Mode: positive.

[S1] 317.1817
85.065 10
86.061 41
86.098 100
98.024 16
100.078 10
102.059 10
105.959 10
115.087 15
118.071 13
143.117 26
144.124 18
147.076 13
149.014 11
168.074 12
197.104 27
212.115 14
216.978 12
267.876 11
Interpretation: Fragments with one fitting formula: 115.087 C5H11N2O+, 98.024 C4H4NO2+, 86.098 C5H12N+, 86.061 C4H8NO+. Often a marker: 86.098 (leucine or isoleucine immonium); isomers are possible. No formula scored well. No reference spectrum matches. Eluted at 98 s.

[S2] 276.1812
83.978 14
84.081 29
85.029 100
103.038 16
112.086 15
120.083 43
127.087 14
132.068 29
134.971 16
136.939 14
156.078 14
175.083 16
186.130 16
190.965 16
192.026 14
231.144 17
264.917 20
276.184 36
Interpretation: Tentative composition C13H26NO5+. A better scan would help confirm this. Much of the strong signal is not assigned to this ion. Eluted at 116 s.

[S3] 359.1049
84.079 43
86.060 46 C4H8NO+
86.096 49 C5H12N+
88.022 55 C3H6NS+
98.983 19 H4O4P+
103.075 18 C5H11O2+
111.078 18
113.058 38
124.076 22 C7H10NO+
125.074 22
141.070 20 C11H9+
142.084 33
159.060 25 C6H11N2OS+
188.014 17 C3H11NO4PS+
189.092 36
207.056 19
243.120 18
261.126 100 C11H21N2O3S+ (H3PO4 lost)
Interpretation: Ion C11H24N2O7PS+, likely [M+H]+ of C11H23N2O7PS; structure open. Estimated probability 0.89. Eluted at 127 s.
Ranked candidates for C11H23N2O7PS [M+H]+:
Phosphopantetheine, CC(C)(COP(=O)(O)O)C(O)C(=O)NCCC(=O)NCCS, p=47%
none of these, p=53%

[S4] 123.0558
78.035 18 C5H4N+ (CH3NO lost)
79.021 2
80.050 48 C5H6N+ (HNCO lost)
81.051 2
95.061 3 C5H7N2+ (CO lost)
96.045 15 C5H6NO+ (HCN lost)
97.030 2
97.049 2
106.035 3
107.073 2
123.056 100 C6H7N2O+ (precursor)
Interpretation: [M+H]+ of C6H6N2O, probably Nicotinamide, NC(=O)c1cccnc1. Class: Pyridines and derivatives. Estimated probability 0.89. Eluted at 130 s.
Ranked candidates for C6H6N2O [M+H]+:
Nicotinamide, NC(=O)c1cccnc1, p=89%
none of these, p=11%

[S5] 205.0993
85.029 100 C4H5O2+
86.097 4
93.073 11
110.076 9
115.056 10 C9H7+ (C2H6N2O2 lost)
118.066 13 C8H8N+ (C3H5NO2 lost)
118.946 13
130.069 7
143.077 20
144.083 17 C10H10N+ (CH3NO2 lost)
146.062 60 C9H8NO+ (C2H5NO lost)
161.053 7
163.941 10
176.073 10
188.072 17 C11H10NO2+ (NH3 lost)
Interpretation: Ion C11H13N2O2+, likely [M+H]+ of C11H12N2O2; structure open. Estimated probability 0.76. Eluted at 134 s.
Ranked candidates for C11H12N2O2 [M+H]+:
Tryptophan, NC(Cc1c[nH]c2ccccc12)C(=O)O, p=39%
none of these, p=61%

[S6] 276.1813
84.080 22 C5H10N+
85.028 100 C4H5O2+
86.097 8 C5H12N+
93.072 4
95.060 7
99.056 3
101.070 3
103.037 4
103.055 4
110.072 6
112.089 4
119.049 5 C8H7O+
120.082 11 C8H10N+
129.105 11
136.074 7 C8H10NO+
144.104 12
154.095 4
276.182 17 C13H26NO5+ (precursor)
Interpretation: Ion C13H26NO5+, likely [M+H]+ of C13H25NO5; structure open. A better scan would help confirm this. Estimated probability 0.75. Eluted at 138 s.

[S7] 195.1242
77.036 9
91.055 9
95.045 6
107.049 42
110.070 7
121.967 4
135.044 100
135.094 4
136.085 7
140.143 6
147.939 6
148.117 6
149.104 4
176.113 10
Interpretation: Fragments with one fitting formula: 140.143 C9H18N+. Formula candidates: C9H15N4O+ (score 0.13, explains 48%). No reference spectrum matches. Eluted at 138 s.

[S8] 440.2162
84.044 17 C4H6NO+
84.081 100 C5H10N+
86.060 71 C4H8NO+
86.097 32 C5H12N+
102.055 8 C4H8NO2+
110.071 28 C5H8N3+
112.087 14 C5H10N3+
115.086 12 C5H11N2O+
116.070 8
127.086 18 C6H11N2O+
129.103 39 C6H13N2O+
130.104 7
143.082 21 C6H11N2O2+
143.117 7
155.082 7 C7H11N2O2+
171.077 8 C7H11N2O3+
197.104 7
440.221 7
Interpretation: [M+H]+ of C19H29N5O7; a weak lead is NCC(=O)N1CCCC1C(=O)N1CC(O)CC1C(=O)NCC(=O)N1CCCC1C(=O)O or something close to it. Estimated probability 0.56. Eluted at 138 s.
Ranked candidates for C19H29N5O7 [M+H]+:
NCC(=O)N1CCCC1C(=O)N1CC(O)CC1C(=O)NCC(=O)N1CCCC1C(=O)O, p=56%
none of these, p=44%

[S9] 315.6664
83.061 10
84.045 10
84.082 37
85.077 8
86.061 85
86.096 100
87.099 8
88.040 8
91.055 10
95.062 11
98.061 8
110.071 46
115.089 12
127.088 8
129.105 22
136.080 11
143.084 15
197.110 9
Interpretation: Fragments with one fitting formula: 95.062 C5H7N2+, 91.055 C7H7+, 88.040 C3H6NO2+, 86.096 C5H12N+, 86.061 C4H8NO+, 85.077 C4H9N2+, 84.082 C5H10N+, 84.045 C4H6NO+, 83.061 C4H7N2+. Often a marker: 86.096 (leucine or isoleucine immonium), 84.082 (lysine or pipecolate immonium); isomers are possible. No formula scored well. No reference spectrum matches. Eluted at 139 s.

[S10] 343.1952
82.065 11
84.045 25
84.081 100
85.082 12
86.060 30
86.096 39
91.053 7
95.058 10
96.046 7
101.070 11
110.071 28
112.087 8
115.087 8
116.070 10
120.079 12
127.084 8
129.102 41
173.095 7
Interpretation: Fragments with one fitting formula: 116.070 C5H10NO2+, 115.087 C5H11N2O+, 101.070 C4H9N2O+, 86.096 C5H12N+, 86.060 C4H8NO+, 84.081 C5H10N+, 84.045 C4H6NO+. Often a marker: 86.096 (leucine or isoleucine immonium), 84.081 (lysine or pipecolate immonium), 84.045 (glutamate or glutamine fragment); isomers are possible. No formula scored well. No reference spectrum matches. Eluted at 139 s.

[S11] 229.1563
83.063 17
84.081 30 C5H10N+
86.097 38 C5H12N+
87.095 12
95.060 11 C5H7N2+
98.065 16
101.109 11 C5H13N2+
108.071 13
109.077 11 C6H9N2+
113.021 12
113.964 16
116.071 100 C5H10NO2+
129.099 18
137.093 13 C4H13N2O3+ (C7H8 lost)
138.129 17 C9H16N+ (C2H5NO3 lost)
142.088 31 C7H12NO2+ (C4H9NO lost)
183.114 13 C9H15N2O2+ (C2H6O lost)
229.156 14 C11H21N2O3+ (precursor)
Interpretation: Ion C11H21N2O3+, likely [M+H]+ of C11H20N2O3; structure open. Class: Carboxylic acids and derivatives. A better scan would help confirm this. Estimated probability 0.87. Eluted at 140 s.
Ranked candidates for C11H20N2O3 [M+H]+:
H-Ile-Pro-OH, CCC(C)C(N)C(=O)N1CCCC1C(=O)O, p=15%
Leucylproline, CC(C)CC(N)C(=O)N1CCCC1C(=O)O, p=12%
none of these, p=73%

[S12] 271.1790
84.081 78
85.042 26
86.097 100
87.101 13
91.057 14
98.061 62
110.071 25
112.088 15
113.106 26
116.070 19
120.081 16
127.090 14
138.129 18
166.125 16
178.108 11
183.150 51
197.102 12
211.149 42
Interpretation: Formula candidates: C17H23N2O+ (score 0.74, explains 65%). If right, neutral C17H22N2O, [M+H]+. If C17H23N2O+: peaks explained: 211.149 C16H19+, 183.150 C10H19N2O+, 166.125 C10H16NO+, 138.129 C9H16N+, 120.081 C8H10N+, 98.061 C5H8NO+, 86.097 C5H12N+, 84.081 C5H10N+. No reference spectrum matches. Eluted at 140 s.

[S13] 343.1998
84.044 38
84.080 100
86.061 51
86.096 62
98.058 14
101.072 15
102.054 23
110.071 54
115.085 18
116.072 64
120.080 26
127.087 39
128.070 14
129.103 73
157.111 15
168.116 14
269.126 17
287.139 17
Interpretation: Neutral losses: C4H8 to 287.139. Fragments with one fitting formula: 116.072 C5H10NO2+, 115.085 C5H11N2O+, 102.054 C4H8NO2+, 101.072 C4H9N2O+, 86.096 C5H12N+, 86.061 C4H8NO+, 84.080 C5H10N+. Often a marker: 86.096 (leucine or isoleucine immonium), 84.080 (lysine or pipecolate immonium); isomers are possible. Formula candidates: C20H27N2O3+ (score 0.10, explains 87%). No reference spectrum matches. Eluted at 140 s.

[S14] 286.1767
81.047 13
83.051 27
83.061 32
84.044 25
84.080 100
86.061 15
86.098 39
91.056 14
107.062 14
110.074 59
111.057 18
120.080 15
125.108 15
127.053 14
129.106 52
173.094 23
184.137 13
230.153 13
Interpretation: Fragments with one fitting formula: 125.108 C7H13N2+, 86.098 C5H12N+, 86.061 C4H8NO+, 84.080 C5H10N+, 83.061 C4H7N2+, 83.051 C5H7O+. Often a marker: 86.098 (leucine or isoleucine immonium), 84.080 (lysine or pipecolate immonium); isomers are possible. No formula scored well. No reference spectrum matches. Eluted at 140 s.

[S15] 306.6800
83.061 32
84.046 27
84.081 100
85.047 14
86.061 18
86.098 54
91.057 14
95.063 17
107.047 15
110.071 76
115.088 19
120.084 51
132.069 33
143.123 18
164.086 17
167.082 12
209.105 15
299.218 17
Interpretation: Fragments with one fitting formula: 86.098 C5H12N+, 86.061 C4H8NO+, 84.081 C5H10N+, 83.061 C4H7N2+. Often a marker: 86.098 (leucine or isoleucine immonium), 84.081 (lysine or pipecolate immonium); isomers are possible. No formula scored well. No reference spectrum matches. Eluted at 140 s.

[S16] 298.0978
75.027 11 C3H7S+
84.081 25 C5H10N+
94.039 10 C4H4N3+
97.027 4
110.070 6 C5H8N3+
119.036 10 C5H3N4+
120.077 4 C3H10N3O2+
135.069 5
136.063 100
137.044 8 C5H5N4O+
137.066 9
144.083 4 C7H14NS+
148.123 5
169.111 5
201.127 5
223.158 5
279.145 5
281.205 5
Interpretation: Likely 5'-methylthioadenosine, CSCC1OC(n2cnc3c(N)ncnc32)C(O)C1O or a close isomer (C11H15N5O3S, [M+H]+). Class: 5'-deoxyribonucleosides. Estimated probability 0.76. Eluted at 141 s.
Ranked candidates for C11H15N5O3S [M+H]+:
5'-methylthioadenosine, CSCC1OC(n2cnc3c(N)ncnc32)C(O)C1O, p=35%
CSC1C(O)C(CO)OC1n1cnc2c(N)ncnc21, p=10%
CSC1C(CO)OC(n2cnc3c(N)ncnc32)C1O, p=5%
none of these, p=50%

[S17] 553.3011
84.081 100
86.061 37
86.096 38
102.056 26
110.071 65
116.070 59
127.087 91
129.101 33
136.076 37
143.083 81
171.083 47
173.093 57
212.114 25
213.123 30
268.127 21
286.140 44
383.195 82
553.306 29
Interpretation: Fragments with one fitting formula: 116.070 C5H10NO2+, 102.056 C4H8NO2+, 86.096 C5H12N+, 86.061 C4H8NO+, 84.081 C5H10N+. Often a marker: 86.096 (leucine or isoleucine immonium), 84.081 (lysine or pipecolate immonium); isomers are possible. No formula scored well. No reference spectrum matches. Eluted at 144 s.

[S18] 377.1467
86.098 20
95.048 12 C6H7O+
103.055 35 C8H7+
116.070 11
120.084 21
129.103 12 C6H13N2O+
145.073 21 C4H9N4O2+
146.075 12
157.044 14
169.045 12 C3H9N2O6+
172.086 59 C10H10N3+
178.142 14
183.074 12
216.073 19
233.063 14
243.090 100
244.098 23 C14H14NO3+
247.149 11
Interpretation: [M+H]+ of C17H20N4O6; best candidate, uncertain: Riboflavin, Cc1cc2nc3c(=O)[nH]c(=O)nc-3n(CC(O)C(O)C(O)CO)c2cc1C. Class: Pteridines and derivatives. Estimated probability 0.58. Eluted at 148 s.
Ranked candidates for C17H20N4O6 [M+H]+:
Riboflavin, Cc1cc2nc3c(=O)[nH]c(=O)nc-3n(CC(O)C(O)C(O)CO)c2cc1C, p=58%
Cc1ccc2c(nc3c(=O)[nH]c(=O)nc-3n2CC(O)C(O)C(O)CO)c1C, p=11%
Cc1cc2nc3[nH]c(=O)n(CC(O)C(O)C(O)CO)c(=O)c3nc2cc1C, p=3%
none of these, p=28%

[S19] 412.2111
84.046 15 C4H6NO+
84.082 24 C5H10N+
86.096 100 C5H12N+
95.061 5
98.984 11 H4O4P+
104.108 18 C5H14NO+
109.105 8
110.071 9
120.081 7 C8H10N+
125.000 54 C2H6O4P+
155.080 8
157.139 6
184.075 92
185.075 6
209.099 7
229.141 13
258.115 6
412.206 8 C17H35NO8P+ (precursor)
Interpretation: A weak lead: LPC 9:1;O, C17H34NO8P, [M+H]+. Estimated probability 0.84. Eluted at 151 s.

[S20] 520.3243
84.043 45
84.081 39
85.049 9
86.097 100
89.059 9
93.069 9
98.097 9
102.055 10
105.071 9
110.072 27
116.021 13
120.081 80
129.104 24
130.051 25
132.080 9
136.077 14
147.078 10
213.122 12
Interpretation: Fragments with one fitting formula: 129.104 C6H13N2O+, 105.071 C8H9+, 102.055 C4H8NO2+, 98.097 C6H12N+, 89.059 C4H9O2+, 86.097 C5H12N+, 84.081 C5H10N+. Often a marker: 86.097 (leucine or isoleucine immonium), 84.081 (lysine or pipecolate immonium); isomers are possible. No formula scored well. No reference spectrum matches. Eluted at 151 s.

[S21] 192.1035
105.070 4 C8H9+ (C3H5NO2 lost)
106.065 12 C7H8N+ (C4H6O2 lost)
108.080 24 C7H10N+ (C4H4O2 lost)
131.071 4
132.081 8 C9H10N+ (C2H4O2 lost)
134.061 18 C8H8NO+ (C3H6O lost)
149.084 16
150.092 30 C9H12NO+ (C2H2O lost)
163.120 5
181.075 6
192.103 100 C11H14NO2+ (precursor)
Interpretation: Tentative composition C11H14NO2+. A better scan would help confirm this. Estimated probability 0.72. Eluted at 152 s.

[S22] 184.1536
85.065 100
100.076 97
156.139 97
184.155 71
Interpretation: Reads as inorganic or metal-containing ion. A better scan would help confirm this. Estimated probability 0.78. Eluted at 166 s.

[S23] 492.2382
83.060 18 C4H7N2+
84.044 77 C4H6NO+
85.010 54 C4H5S+
86.990 17 C3H3OS+
88.021 23 C3H6NS+
105.001 88 C3H5O2S+
113.007 37
116.017 44 C4H6NOS+
129.066 23 C5H9N2O2+
130.035 100
144.012 26 C5H6NO2S+
148.043 43 C5H10NO2S+
168.046 17 C11H6NO+
216.035 54
260.173 47
363.197 28 C16H31N2O5S+
417.208 28 C19H33N2O6S+ (C2H5NO2 lost)
492.233 31 C21H38N3O8S+ (precursor)
Interpretation: Ion C21H38N3O8S+, likely [M+H]+ of C21H37N3O8S; structure open. Class: Carboxylic acids and derivatives. Estimated probability 0.94. Eluted at 170 s.
Ranked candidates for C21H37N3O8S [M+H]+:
CCCCCCCCOC(=O)CCSCC(NC(=O)CCC(N)C(=O)O)C(=O)NCC(=O)O (in silico), p=14%
CCCCC(CC)COC(=O)CCSCC(NC(=O)CCC(N)C(=O)O)C(=O)NCC(=O)O (in silico), p=3%
none of these, p=83%

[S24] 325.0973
80.029 12
81.069 17 C6H9+
83.014 14 C4H3O2+
92.049 100 C6H6N+
95.004 13
108.046 38
110.061 28 C6H8NO+
122.063 28 C4H12NOS+
123.055 13 C6H7N2O+
134.061 14 C8H8NO+
139.031 21 C6H7N2S+
141.056 37 C7H9O3+
142.064 46
156.010 27
177.138 14 C11H17N2+
190.158 11
226.176 11
305.260 11
Interpretation: Ion C13H17N4O4S+, likely [M+H]+ of C13H16N4O4S; structure open. Class: Benzene and substituted derivatives. A better scan would help confirm this. Estimated probability 0.91. Eluted at 170 s.
Ranked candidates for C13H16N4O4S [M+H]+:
CCOc1cc(NS(=O)(=O)c2ccc(N)cc2)nc(OC)n1 (in silico), p=7%
CCOc1nc(NS(=O)(=O)c2ccc(N)cc2)cc(OC)n1 (in silico), p=4%
none of these, p=89%

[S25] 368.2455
76.038 45
79.053 59 C6H7+
81.070 43 C6H9+
84.042 22
85.063 35
91.054 61 C7H7+
92.060 22
93.070 81 C7H9+
95.085 76 C7H11+
105.072 100
131.086 33 C10H11+
133.101 34 C10H13+
163.111 34 C11H15O+
209.112 19
239.183 22
275.202 48 C18H27O2+ (C2H7NO3 lost)
304.233 51
322.236 18 C19H32NO3+ (CH2O2 lost)
Interpretation: Tentative composition C20H34NO5+. Estimated probability 0.57. Eluted at 173 s.

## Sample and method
Sample origin: Mus musculus
Acquired on: maXis
Material: heart tissue
Health: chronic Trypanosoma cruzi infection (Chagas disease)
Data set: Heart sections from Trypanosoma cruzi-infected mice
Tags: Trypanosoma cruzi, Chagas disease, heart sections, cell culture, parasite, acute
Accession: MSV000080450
